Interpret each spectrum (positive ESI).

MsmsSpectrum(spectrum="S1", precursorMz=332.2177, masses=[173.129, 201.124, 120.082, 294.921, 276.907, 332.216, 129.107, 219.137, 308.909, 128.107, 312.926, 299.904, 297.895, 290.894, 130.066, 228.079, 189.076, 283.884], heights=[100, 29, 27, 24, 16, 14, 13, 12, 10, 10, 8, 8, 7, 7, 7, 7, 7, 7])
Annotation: Tentative formulas, best first: C15H30N3O5+ (score 0.12, explains 52%). Retention 204 s.

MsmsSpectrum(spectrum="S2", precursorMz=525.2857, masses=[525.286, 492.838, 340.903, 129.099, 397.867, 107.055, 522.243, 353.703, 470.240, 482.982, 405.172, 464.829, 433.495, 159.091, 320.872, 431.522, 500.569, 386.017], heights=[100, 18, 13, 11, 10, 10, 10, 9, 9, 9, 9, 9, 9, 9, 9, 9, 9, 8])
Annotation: Tentative composition C22H46NaO12+. Another ion of the same compound would help confirm this. Retention 207 s.

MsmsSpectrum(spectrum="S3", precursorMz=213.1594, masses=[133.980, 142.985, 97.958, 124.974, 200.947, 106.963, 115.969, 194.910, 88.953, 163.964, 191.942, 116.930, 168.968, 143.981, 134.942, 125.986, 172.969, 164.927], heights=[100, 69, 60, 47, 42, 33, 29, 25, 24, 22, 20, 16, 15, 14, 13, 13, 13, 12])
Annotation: Likely inorganic or metal-containing ion. Confidence 0.80. Retention 212 s.

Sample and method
Acquired on: maXis
Time: day 14 (visit 2)
Method: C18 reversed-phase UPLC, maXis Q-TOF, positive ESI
Clinical group: chronic periodontitis
Data set: Periodontitis
